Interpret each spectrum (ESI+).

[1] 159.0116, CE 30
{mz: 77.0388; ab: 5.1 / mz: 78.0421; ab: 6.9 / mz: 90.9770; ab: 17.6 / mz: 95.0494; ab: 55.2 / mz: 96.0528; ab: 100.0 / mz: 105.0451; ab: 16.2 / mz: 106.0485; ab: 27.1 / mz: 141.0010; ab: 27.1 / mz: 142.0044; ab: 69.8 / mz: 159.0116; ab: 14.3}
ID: The ion is C6H7O3S+. Much of the strong signal is not assigned to this ion. The spectrum may be mixed. RT 12.9 min.

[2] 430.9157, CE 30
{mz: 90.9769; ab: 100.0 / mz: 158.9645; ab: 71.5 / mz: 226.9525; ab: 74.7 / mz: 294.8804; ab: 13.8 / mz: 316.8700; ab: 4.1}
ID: Likely salt cluster ion: C6H6O12Na7+. (p = 0.84). RT 12.9 min.

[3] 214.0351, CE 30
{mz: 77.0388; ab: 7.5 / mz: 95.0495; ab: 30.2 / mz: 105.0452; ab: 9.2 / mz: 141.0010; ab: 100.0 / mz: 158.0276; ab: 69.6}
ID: No confident formula. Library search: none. The spectrum may be mixed. RT 12.9 min.

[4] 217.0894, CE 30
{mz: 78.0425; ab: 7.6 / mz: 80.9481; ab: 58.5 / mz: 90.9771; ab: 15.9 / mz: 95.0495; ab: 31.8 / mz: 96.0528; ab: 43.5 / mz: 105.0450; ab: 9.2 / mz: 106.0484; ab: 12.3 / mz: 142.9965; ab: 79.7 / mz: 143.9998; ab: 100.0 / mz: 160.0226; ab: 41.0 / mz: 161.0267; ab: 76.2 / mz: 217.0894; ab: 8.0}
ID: Mass differences fit C4H8 to 161.0267. Low-mass fragments fit 95.0495 C6H7O+. No confident formula. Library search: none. RT 12.9 min.

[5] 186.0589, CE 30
{mz: 84.9601; ab: 0.9 / mz: 93.0577; ab: 1.1; ion: C6H7N+• / mz: 106.0655; ab: 5.9; ion: C7H8N+ / mz: 168.0481; ab: 1.6; ion: C8H10NOS+ / mz: 186.0588; ab: 100.0; ion: C8H12NO2S+ (precursor)}
ID: Ion formula probably C8H12NO2S+. (p = 0.62). RT 12.9 min.

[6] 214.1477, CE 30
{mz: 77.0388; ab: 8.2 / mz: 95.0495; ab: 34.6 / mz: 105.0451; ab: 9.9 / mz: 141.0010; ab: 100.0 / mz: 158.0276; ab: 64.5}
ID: No confident formula. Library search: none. The spectrum may be mixed. RT 12.9 min.

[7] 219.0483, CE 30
{mz: 77.0389; ab: 4.1; ion: C6H5+ phenyl / mz: 82.9451; ab: 18.2 / mz: 90.9770; ab: 3.6 / mz: 95.0495; ab: 65.4; ion: C6H7O+ / mz: 105.0450; ab: 16.3 / mz: 141.0011; ab: 90.5; ion: C6H5O2S+ / mz: 219.0482; ab: 100.0; ion: C12H11O2S+ (precursor)}
ID: Likely Diphenylsulfone, O=S(=O)(c1ccccc1)c1ccccc1 (C12H10O2S, [M+H]+). (p = 0.89). RT 12.9 min.
Structure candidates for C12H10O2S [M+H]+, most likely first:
  Diphenylsulfone, O=S(=O)(c1ccccc1)c1ccccc1, p=89%
  something else, p=11%

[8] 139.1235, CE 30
{mz: 72.8792; ab: 2.2 / mz: 90.0774; ab: 2.3 / mz: 97.0764; ab: 2.5; ion: C5H9N2+ / mz: 98.0963; ab: 2.8; ion: C6H12N+ / mz: 110.0844; ab: 3.3 / mz: 111.0924; ab: 9.6; ion: C6H11N2+ / mz: 121.0713; ab: 2.1 / mz: 139.1234; ab: 100.0; ion: C8H15N2+ (precursor)}
ID: C8H15N2+; most likely C8H14N2 as [M+H]+. No structure assigned. (p = 0.78). RT 12.9 min.
Structure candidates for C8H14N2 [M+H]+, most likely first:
  2,5-dimethyl-4-propyl-1H-imidazole, CCCc1nc(C)[nH]c1C, p=6%
  5-methyl-6-propyl-2,3-dihydropyrazine, CCCC1=NCCN=C1C, p=4%
  something else, p=90%

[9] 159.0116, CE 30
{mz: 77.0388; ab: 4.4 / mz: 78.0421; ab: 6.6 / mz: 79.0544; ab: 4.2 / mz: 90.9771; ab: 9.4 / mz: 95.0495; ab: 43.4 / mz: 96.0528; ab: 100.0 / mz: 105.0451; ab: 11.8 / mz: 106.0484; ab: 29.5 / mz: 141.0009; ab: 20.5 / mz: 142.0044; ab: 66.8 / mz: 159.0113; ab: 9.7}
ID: The ion is C6H7O3S+. Much of the strong signal is not assigned to this ion. The spectrum may be mixed. RT 12.9 min.

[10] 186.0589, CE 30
{mz: 84.9602; ab: 0.9 / mz: 93.0576; ab: 1.2; ion: C6H7N+• / mz: 106.0655; ab: 6.3; ion: C7H8N+ / mz: 168.0482; ab: 2.0; ion: C8H10NOS+ / mz: 186.0588; ab: 100.0; ion: C8H12NO2S+ (precursor)}
ID: Ion formula probably C8H12NO2S+. (p = 0.62). RT 12.9 min.

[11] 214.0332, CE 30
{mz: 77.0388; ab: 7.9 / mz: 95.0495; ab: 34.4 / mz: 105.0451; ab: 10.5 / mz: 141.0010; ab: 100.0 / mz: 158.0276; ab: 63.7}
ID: No confident formula. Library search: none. The spectrum may be mixed. RT 12.9 min.

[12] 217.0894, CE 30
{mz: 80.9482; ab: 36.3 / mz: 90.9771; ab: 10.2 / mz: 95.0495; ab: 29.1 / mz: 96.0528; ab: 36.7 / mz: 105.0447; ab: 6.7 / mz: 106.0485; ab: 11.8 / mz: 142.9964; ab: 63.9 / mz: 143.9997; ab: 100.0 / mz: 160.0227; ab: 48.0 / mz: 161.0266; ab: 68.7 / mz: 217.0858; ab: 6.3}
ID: Mass differences fit C4H8 to 161.0266. Low-mass fragments fit 95.0495 C6H7O+. No confident formula. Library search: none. RT 12.9 min.

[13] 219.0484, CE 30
{mz: 77.0389; ab: 7.3; ion: C6H5+ phenyl / mz: 82.9452; ab: 9.1 / mz: 95.0494; ab: 64.8; ion: C6H7O+ / mz: 105.0451; ab: 21.9 / mz: 141.0010; ab: 95.2; ion: C6H5O2S+ / mz: 199.8271; ab: 3.8 / mz: 219.0483; ab: 100.0; ion: C12H11O2S+ (precursor)}
ID: Likely Diphenylsulfone, O=S(=O)(c1ccccc1)c1ccccc1 (C12H10O2S, [M+H]+). Likely class: Benzene and substituted derivatives. (p = 0.89). RT 12.9 min.
Structure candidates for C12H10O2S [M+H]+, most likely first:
  Diphenylsulfone, O=S(=O)(c1ccccc1)c1ccccc1, p=89%
  something else, p=11%

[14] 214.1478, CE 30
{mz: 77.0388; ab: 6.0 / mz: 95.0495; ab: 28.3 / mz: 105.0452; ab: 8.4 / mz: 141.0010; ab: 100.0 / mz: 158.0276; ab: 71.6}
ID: No confident formula. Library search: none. The spectrum may be mixed. RT 12.9 min.

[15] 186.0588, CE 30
{mz: 84.9599; ab: 1.2 / mz: 93.0577; ab: 0.9; ion: C6H7N+• / mz: 106.0655; ab: 5.8; ion: C7H8N+ / mz: 168.0484; ab: 2.3; ion: C8H10NOS+ / mz: 186.0588; ab: 100.0; ion: C8H12NO2S+ (precursor)}
ID: Ion formula probably C8H12NO2S+. (p = 0.62). RT 13.0 min.

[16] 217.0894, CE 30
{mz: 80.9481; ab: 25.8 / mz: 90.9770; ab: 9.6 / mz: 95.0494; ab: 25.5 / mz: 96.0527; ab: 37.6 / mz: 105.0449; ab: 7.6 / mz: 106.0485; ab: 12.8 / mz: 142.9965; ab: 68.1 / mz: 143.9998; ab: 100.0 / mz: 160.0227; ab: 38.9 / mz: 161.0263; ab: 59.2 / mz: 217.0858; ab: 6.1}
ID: Mass differences fit C4H8 to 161.0263. Low-mass fragments fit 95.0494 C6H7O+. No confident formula. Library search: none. RT 13.0 min.

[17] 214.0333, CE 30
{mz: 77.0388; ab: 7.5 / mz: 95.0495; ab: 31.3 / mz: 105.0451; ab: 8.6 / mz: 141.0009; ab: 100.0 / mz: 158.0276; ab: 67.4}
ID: No confident formula. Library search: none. The spectrum may be mixed. RT 13.0 min.

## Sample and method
MS platform: Thermo Q Exactive Plus Orbitrap
Run details: run type: pooled QC; method: CSH, positive mode; material: Jejunum
Dataset: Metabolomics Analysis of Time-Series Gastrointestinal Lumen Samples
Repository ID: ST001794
